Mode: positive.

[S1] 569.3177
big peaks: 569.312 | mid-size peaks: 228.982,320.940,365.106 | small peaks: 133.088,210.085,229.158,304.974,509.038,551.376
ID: Ion formula C24H50NaO13+; adduct and structure open. Another ion of the same compound would help confirm this. RT = 0.7 min

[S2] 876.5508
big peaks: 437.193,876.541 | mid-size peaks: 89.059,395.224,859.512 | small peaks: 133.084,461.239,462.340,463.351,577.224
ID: Neutral losses: NH3 to 859.512. By mass alone: 89.059 C4H9O2+. RT = 2.7 min

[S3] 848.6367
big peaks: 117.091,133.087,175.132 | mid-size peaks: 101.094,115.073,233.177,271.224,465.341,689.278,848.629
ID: Best ion formula, uncertain: C42H90NO15+. This scan alone may not settle the call. RT = 3.0 min.
Peak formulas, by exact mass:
  117.091 = C6H13O2+
  175.132 = C9H19O3+
  233.177 = C15H23NO+•
  465.341 = C24H49O8+
  848.629 = C42H90NO15+ (precursor)

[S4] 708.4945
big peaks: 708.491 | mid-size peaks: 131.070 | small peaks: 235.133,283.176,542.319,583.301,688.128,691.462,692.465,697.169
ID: Best ion formula, uncertain: C36H70NO12+. This spectrum alone may not be enough to confirm it. RT = 3.1 min.
Peak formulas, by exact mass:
  131.070 = C6H11O3+
  235.133 = C14H19O3+
  283.176 = C12H27O7+
  542.319 = C24H48NO12+
  691.462 = C36H67O12+ (loss of NH3)
  708.491 = C36H70NO12+ (precursor)

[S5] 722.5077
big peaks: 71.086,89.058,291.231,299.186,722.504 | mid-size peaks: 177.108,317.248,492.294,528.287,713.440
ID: Best ion formula, uncertain: C37H72NO12+. RT = 3.2 min

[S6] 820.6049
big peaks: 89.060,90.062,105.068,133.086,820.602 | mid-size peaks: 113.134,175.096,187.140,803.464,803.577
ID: Best ion formula, uncertain: C40H86NO15+. RT = 3.3 min.
Peak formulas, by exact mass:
  89.060 = C4H9O2+
  133.086 = C6H13O3+
  175.096 = C8H15O4+
  803.577 = C40H83O15+ (loss of NH3)
  820.602 = C40H86NO15+ (precursor)
Ranked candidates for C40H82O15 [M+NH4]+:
  CCCCCCCCCCCCOCCOCCOCCOCCOCCOCCOCCOCCOCCOCCOCCOCCOCCOCCO (11%)
  something else (89%)

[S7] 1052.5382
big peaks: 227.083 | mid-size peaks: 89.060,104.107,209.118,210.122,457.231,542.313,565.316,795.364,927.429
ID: By mass alone: 104.107 C5H14NO+, 89.060 C4H9O2+. Possible markers: 104.107 (choline). RT = 3.4 min

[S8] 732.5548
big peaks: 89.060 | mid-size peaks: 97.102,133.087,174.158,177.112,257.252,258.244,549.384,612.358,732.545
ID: Best ion formula, uncertain: C36H78NO13+. Class: Organooxygen compounds. RT = 3.4 min.
Peak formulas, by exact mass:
  89.060 = C4H9O2+
  177.112 = C8H17O4+
  258.244 = C15H32NO2+
  732.545 = C36H78NO13+ (precursor)

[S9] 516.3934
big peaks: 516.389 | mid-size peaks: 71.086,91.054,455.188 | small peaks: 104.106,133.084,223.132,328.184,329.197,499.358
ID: By mass alone: 104.106 C5H14NO+, 91.054 C7H7+, 71.086 C5H11+. Possible markers: 104.106 (choline), 91.054 (benzyl or tropylium). RT = 3.5 min

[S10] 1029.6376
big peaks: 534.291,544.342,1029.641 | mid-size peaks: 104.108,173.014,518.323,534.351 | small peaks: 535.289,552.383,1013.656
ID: By mass alone: 104.108 C5H14NO+. RT = 3.7 min

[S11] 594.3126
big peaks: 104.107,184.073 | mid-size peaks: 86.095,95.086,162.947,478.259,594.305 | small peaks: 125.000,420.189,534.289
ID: By mass alone: 104.107 C5H14NO+, 95.086 C7H11+, 86.095 C5H12N+. Possible markers: 104.107 (choline). RT = 3.7 min

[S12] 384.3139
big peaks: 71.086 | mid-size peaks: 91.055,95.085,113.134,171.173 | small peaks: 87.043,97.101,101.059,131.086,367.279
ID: Best ion formula, uncertain: C22H42NO4+. RT = 3.8 min.
Peak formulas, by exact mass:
  71.086 = C5H11+
  87.043 = C4H7O2+
  91.055 = C7H7+
  95.085 = C7H11+
  97.101 = C7H13+
  101.059 = C5H9O2+
  131.086 = C10H11+
Ranked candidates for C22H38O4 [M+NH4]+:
  C=C(C)C(=O)OCCCCCCCCCCCCCCOC(=O)C(=C)C (16%)
  CCC(C)(C)C(=O)OCC(=O)OC(C)(C1CCCCC1)C1CCCCC1 (5%)
  something else (79%)

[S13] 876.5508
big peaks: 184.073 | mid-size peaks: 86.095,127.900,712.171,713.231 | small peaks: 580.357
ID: Best ion formula, uncertain: C48H79NO11P+. This scan alone may not settle the call. RT = 3.9 min.
Peak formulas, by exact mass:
  86.095 = C5H12N+
  184.073 = C5H15NO4P+
Ranked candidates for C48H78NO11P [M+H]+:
  CCC=CCC(O)C=CC=CC=CC(O)CC=CCC=CCCC(=O)OCC(COP(=O)([O-])OCC[N+](C)(C)C)OC(=O)CCCCCCCCc1oc(CCC)c(C)c1C (13%)
  CCC=CCC(O)C=CC=CCC=CC=CC(O)C=CCCCC(=O)OC(COC(=O)CCCCCCCCc1oc(CCC)c(C)c1C)COP(=O)([O-])OCC[N+](C)(C)C (6%)
  CCC=CCC(O)C=CC=CCC=CC=CC(O)C=CCCCC(=O)OCC(COP(=O)([O-])OCC[N+](C)(C)C)OC(=O)CCCCCCCCc1oc(CCC)c(C)c1C (3%)
  something else (78%)

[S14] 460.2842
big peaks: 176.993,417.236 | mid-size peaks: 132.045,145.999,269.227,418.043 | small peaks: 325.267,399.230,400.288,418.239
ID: Tentatively the lipid LPE O-16:1 (C21H44NO6P, [M+Na]+). RT = 3.9 min.
Peak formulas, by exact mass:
  132.045 = C8H6NO+
  145.999 = C4H5NO3P+
  176.993 = C3H7NaO5P+
  269.227 = C20H29+
  417.236 = C19H39NaO6P+ (loss of C2H5N)

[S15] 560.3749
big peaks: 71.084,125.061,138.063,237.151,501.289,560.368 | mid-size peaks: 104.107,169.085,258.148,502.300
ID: Tentatively the lipid LPC 19:0 (C27H56NO7P, [M+Na]+). RT = 4.4 min.
Peak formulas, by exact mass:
  71.084 = C5H11+
  104.107 = C5H14NO+
  169.085 = C9H13O3+
  237.151 = C17H19N+•
  258.148 = C16H20NO2+
  560.368 = C27H56NNaO7P+ (precursor)

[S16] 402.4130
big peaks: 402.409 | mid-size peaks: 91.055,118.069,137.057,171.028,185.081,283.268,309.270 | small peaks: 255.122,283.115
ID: Best ion formula, uncertain: C28H52N+. This scan alone may not settle the call. RT = 4.5 min

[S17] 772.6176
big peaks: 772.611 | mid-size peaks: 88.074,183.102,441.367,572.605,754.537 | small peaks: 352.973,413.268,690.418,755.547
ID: Best ion formula, uncertain: C40H86NO12+. This scan alone may not settle the call. RT = 5.0 min

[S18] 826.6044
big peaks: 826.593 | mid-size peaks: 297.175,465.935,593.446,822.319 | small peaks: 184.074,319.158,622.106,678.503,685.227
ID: Best ion formula, uncertain: C46H85NO9P+. This scan alone may not settle the call. RT = 5.0 min

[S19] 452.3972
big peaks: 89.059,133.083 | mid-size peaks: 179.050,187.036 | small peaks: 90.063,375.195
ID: Best ion formula, uncertain: C24H54NO6+. RT = 5.1 min

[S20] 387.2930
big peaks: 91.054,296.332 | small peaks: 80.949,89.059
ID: Best ion formula, uncertain: C25H39O3+. This scan alone may not settle the call. RT = 5.3 min.
Peak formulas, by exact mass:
  91.054 = C7H7+

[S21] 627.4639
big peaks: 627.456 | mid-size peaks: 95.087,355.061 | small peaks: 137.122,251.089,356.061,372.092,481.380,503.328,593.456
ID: Best ion formula, uncertain: C37H64NaO6+. This scan alone may not settle the call. RT = 5.5 min

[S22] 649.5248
big peaks: 649.520 | mid-size peaks: 67.055,81.070,265.252 | small peaks: 69.070,93.070,95.084,107.086,117.069,123.116
ID: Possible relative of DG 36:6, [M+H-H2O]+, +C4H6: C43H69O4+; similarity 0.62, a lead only. Tentative formulas, best first: C43H69O4+, score 0.58. If right, neutral C43H68O4, [M+H]+. If C43H69O4+: assigned ions: 265.252 C18H33O+, 123.116 C9H15+, 117.069 C9H9+, 107.086 C8H11+, 95.084 C7H11+, 93.070 C7H9+, 81.070 C6H9+, 69.070 C5H9+, 67.055 C5H7+. RT = 5.6 min

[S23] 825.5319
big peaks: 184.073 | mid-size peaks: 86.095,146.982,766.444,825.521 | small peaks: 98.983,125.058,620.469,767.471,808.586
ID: Best ion formula, uncertain: C46H76NNaO8P+. The selected precursor is its M+1 isotope peak. RT = 5.7 min

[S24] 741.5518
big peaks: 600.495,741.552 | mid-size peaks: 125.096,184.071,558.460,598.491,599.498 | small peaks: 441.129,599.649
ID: Tentatively the lipid SM 34:1;O3 (C39H79N2O7P, [M+Na]+). Another ion of the same compound would help confirm this. RT = 6.1 min.
Peak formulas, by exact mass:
  125.096 = C8H13O+
  741.552 = C39H79N2NaO7P+ (precursor)

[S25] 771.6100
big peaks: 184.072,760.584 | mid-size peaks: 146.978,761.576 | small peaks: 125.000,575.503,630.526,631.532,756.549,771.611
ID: Tentatively the lipid SM 38:3;O3 (C43H83N2O7P, [M+H]+). This scan alone may not settle the call. RT = 6.5 min.
Peak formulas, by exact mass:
  125.000 = C2H6O4P+
  184.072 = C9H12O4+•

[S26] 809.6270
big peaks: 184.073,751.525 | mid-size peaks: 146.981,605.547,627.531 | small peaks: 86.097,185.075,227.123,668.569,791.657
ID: Best ion formula, uncertain: C46H86N2O7P+. This scan alone may not settle the call. RT = 6.9 min

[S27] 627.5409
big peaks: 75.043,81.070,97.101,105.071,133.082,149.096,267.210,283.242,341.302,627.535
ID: Best ion formula, uncertain: C41H71O4+. This scan alone may not settle the call. RT = 6.9 min.
Peak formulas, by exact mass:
  75.043 = C3H7O2+
  81.070 = C6H9+
  97.101 = C7H13+
  105.071 = C8H9+
  149.096 = C10H13O+
  267.210 = C20H27+
  283.242 = C21H31+
  627.535 = C41H71O4+ (precursor)

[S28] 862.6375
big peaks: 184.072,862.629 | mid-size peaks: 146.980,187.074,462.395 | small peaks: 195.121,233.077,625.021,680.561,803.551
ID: Likely the lipid PC 42:6 (C50H88NO8P, [M+H]+). RT = 6.9 min.
Peak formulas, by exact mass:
  184.072 = C5H15NO4P+
  233.077 = C6H18O7P+
  462.395 = C29H52NO3+
  862.629 = C50H89NO8P+ (precursor)

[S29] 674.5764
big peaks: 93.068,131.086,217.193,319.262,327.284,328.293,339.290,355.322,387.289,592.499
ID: Best ion formula, uncertain: C42H76NO5+. This scan alone may not settle the call. RT = 6.9 min

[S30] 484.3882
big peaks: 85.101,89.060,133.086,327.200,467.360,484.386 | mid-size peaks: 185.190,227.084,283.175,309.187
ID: C24H54NO8+; most likely C24H50O8 as [M+NH4]+. No structure assigned. Class: Organooxygen compounds. This scan alone may not settle the call. RT = 6.9 min.
Peak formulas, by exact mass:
  85.101 = C6H13+
  89.060 = C4H9O2+
  133.086 = C6H13O3+
  185.190 = C12H25O+
  283.175 = C12H27O7+
  327.200 = C14H31O8+
  467.360 = C24H51O8+ (loss of NH3)
  484.386 = C24H54NO8+ (precursor)
Ranked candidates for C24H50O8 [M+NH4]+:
  CCCCCCCCCCOCCOCCOCCOCCOCCOCCOCCO (25%)
  CCCCCC(CCC)COCCOCCOCCOCCOCCOCCOCCO (4%)
  CCCCCCCCC(C)OCCOCCOCCOCCOCCOCCOCCO (in silico) (4%)
  something else (67%)

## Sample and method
Instrument: 6560 Q-TOF LC/MS
Study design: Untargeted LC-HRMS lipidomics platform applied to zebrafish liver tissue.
Sample: run type: pooled QC
Title: Lipidomics of zebrafish liver tissues
